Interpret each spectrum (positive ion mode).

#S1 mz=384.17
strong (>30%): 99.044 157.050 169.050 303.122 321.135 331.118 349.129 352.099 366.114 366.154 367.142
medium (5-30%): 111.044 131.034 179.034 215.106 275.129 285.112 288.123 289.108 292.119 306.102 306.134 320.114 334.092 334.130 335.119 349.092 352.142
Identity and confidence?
Fragments with one fitting formula: 169.050 C8H9O4+, 157.050 C7H9O4+, 131.034 C5H7O4+, 111.044 C6H7O2+, 99.044 C5H7O2+. No confident formula. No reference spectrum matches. RT 3.9 min.

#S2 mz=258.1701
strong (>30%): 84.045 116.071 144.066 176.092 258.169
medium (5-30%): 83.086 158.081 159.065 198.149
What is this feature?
Fragments with one fitting formula: 159.065 C7H11O4+, 158.081 C7H12NO3+, 144.066 C6H10NO3+, 116.071 C5H10NO2+, 84.045 C4H6NO+, 83.086 C6H11+. No confident formula. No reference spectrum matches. RT 3.9 min.

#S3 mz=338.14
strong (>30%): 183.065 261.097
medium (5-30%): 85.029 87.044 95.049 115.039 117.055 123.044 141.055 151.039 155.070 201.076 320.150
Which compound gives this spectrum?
Fragments with one fitting formula: 155.070 C8H11O3+, 141.055 C7H9O3+, 123.044 C7H7O2+, 117.055 C5H9O3+, 115.039 C5H7O3+, 95.049 C6H7O+, 87.044 C4H7O2+, 85.029 C4H5O2+. No confident formula. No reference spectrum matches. RT 3.9 min.

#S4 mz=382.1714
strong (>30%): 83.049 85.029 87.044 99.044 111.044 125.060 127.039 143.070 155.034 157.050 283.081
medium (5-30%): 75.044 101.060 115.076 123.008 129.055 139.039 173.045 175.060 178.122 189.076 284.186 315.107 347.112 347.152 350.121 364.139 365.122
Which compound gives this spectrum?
Fragments with one fitting formula: 173.045 C7H9O5+, 157.050 C7H9O4+, 155.034 C7H7O4+, 143.070 C7H11O3+, 139.039 C7H7O3+, 129.055 C6H9O3+, 127.039 C6H7O3+, 125.060 C7H9O2+, 115.076 C6H11O2+, 111.044 C6H7O2+, 101.060 C5H9O2+, 99.044 C5H7O2+, 87.044 C4H7O2+, 85.029 C4H5O2+, 83.049 C5H7O+, 75.044 C3H7O2+. No confident formula. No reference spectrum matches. RT 3.9 min.

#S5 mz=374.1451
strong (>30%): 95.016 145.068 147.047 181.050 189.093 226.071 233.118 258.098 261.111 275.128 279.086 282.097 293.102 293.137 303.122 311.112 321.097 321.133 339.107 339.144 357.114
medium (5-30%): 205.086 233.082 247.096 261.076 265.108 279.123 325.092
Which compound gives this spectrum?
No confident formula. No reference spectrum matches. RT 3.9 min.

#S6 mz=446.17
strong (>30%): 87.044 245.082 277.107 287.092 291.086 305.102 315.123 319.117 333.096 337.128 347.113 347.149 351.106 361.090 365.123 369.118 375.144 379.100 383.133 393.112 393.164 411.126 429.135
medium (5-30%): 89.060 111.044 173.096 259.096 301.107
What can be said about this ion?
Fragments with one fitting formula: 111.044 C6H7O2+, 89.060 C4H9O2+, 87.044 C4H7O2+. No confident formula. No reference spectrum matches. RT 3.9 min.

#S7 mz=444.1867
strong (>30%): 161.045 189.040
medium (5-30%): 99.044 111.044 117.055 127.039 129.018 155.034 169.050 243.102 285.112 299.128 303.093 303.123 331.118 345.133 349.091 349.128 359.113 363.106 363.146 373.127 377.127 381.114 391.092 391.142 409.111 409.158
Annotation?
Fragments with one fitting formula: 169.050 C8H9O4+, 161.045 C6H9O5+, 155.034 C7H7O4+, 129.018 C5H5O4+, 127.039 C6H7O3+, 117.055 C5H9O3+, 111.044 C6H7O2+, 99.044 C5H7O2+. No confident formula. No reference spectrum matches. RT 4.0 min.

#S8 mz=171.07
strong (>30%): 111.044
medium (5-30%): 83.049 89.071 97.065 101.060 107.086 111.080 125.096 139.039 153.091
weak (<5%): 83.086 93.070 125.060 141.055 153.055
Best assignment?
Fragments with one fitting formula: 125.096 C8H13O+, 111.080 C7H11O+, 107.086 C8H11+, 97.065 C6H9O+. No confident formula. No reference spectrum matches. RT 4.0 min.

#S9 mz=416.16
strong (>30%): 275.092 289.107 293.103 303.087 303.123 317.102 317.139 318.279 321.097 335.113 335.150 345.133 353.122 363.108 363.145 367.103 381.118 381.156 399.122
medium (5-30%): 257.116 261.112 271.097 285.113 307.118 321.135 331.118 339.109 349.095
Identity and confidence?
No confident formula. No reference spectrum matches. RT 4.0 min.

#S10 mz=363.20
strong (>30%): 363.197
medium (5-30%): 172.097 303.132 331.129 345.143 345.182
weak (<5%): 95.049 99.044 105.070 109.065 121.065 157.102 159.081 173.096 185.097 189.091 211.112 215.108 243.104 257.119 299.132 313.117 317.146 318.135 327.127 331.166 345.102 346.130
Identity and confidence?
Fragments with one fitting formula: 172.097 C8H14NO3+, 157.102 C12H13+, 121.065 C8H9O+, 109.065 C7H9O+, 105.070 C8H9+, 99.044 C5H7O2+, 95.049 C6H7O+. No confident formula. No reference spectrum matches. RT 4.0 min.

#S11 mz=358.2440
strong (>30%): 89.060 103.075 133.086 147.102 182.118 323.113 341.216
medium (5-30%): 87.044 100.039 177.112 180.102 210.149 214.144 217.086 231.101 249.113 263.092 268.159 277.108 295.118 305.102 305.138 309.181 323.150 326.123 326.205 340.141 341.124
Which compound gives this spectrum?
Fragments with one fitting formula: 147.102 C7H15O3+, 133.086 C6H13O3+, 103.075 C5H11O2+, 100.039 C4H6NO2+, 89.060 C4H9O2+, 87.044 C4H7O2+. No confident formula. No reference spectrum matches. RT 4.0 min.

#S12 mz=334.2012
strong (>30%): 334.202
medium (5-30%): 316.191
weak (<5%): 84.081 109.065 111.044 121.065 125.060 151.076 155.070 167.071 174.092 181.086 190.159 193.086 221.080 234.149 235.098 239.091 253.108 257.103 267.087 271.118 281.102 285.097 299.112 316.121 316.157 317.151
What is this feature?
Fragments with one fitting formula: 167.071 C9H11O3+, 155.070 C8H11O3+, 151.076 C9H11O2+, 125.060 C7H9O2+, 121.065 C8H9O+, 111.044 C6H7O2+, 109.065 C7H9O+, 84.081 C5H10N+. No confident formula. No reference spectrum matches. RT 4.0 min.

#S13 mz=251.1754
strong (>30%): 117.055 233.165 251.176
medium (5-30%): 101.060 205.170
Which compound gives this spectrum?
Fragments with one fitting formula: 101.060 C5H9O2+. No confident formula. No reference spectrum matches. RT 4.0 min.

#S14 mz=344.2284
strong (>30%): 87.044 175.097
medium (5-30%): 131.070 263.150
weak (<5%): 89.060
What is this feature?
Fragments with one fitting formula: 131.070 C6H11O3+, 87.044 C4H7O2+. No confident formula. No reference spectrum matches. RT 4.0 min.

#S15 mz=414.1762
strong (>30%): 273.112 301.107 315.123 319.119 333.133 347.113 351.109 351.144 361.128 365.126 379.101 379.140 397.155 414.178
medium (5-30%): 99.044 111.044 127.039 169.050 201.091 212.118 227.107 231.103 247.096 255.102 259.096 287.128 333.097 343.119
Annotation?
Fragments with one fitting formula: 169.050 C8H9O4+, 127.039 C6H7O3+, 111.044 C6H7O2+, 99.044 C5H7O2+. No confident formula. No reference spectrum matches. RT 4.0 min.

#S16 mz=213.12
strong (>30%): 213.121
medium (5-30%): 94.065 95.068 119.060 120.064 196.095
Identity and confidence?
No confident formula. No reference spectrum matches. RT 4.0 min.

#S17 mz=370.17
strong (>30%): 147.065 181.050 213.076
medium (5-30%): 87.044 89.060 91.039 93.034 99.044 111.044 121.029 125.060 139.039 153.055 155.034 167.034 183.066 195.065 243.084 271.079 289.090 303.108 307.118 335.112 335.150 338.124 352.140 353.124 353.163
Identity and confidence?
Fragments with one fitting formula: 155.034 C7H7O4+, 153.055 C8H9O3+, 147.065 C6H11O4+, 139.039 C7H7O3+, 125.060 C7H9O2+, 111.044 C6H7O2+, 99.044 C5H7O2+, 93.034 C6H5O+, 91.039 C3H7O3+, 89.060 C4H9O2+, 87.044 C4H7O2+. No confident formula. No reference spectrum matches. RT 4.0 min.

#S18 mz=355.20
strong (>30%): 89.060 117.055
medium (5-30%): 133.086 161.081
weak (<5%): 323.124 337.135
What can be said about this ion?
Fragments with one fitting formula: 161.081 C7H13O4+, 133.086 C6H13O3+, 117.055 C5H9O3+, 89.060 C4H9O2+. No confident formula. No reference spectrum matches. RT 4.1 min.

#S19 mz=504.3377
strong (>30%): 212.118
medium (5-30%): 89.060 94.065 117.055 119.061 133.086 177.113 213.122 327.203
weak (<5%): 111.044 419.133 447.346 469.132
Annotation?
Fragments with one fitting formula: 133.086 C6H13O3+, 119.061 C7H7N2+, 117.055 C5H9O3+, 94.065 C6H8N+, 89.060 C4H9O2+. No confident formula. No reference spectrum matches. RT 4.1 min.

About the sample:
Source given for the study: environmental samples
Instrument: Q Exactive
Study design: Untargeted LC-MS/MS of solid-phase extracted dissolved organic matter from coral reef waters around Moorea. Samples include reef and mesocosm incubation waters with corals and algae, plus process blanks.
Setting: coral reef, Moorea
Extract: solid-phase extraction (PPL)
Material: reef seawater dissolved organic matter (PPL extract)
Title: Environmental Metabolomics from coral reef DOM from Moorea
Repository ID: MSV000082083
